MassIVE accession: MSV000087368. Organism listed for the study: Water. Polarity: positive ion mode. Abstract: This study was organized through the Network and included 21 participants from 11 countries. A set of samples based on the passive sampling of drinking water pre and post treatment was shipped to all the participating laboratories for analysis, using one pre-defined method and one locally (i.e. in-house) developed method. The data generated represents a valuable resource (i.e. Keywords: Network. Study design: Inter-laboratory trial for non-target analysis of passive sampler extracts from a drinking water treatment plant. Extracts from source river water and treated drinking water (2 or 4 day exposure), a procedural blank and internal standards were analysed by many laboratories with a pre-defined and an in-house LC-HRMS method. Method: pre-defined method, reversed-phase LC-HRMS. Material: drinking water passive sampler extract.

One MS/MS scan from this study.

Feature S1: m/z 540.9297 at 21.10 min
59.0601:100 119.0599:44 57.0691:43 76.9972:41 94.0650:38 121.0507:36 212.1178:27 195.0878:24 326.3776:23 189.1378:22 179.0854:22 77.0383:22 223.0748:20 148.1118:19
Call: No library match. No formula scored well. Small ions: 148.1118 C10H14N+, 94.0650 C6H8N+, 77.0383 C6H5+, 59.0601 C2H7N2+.
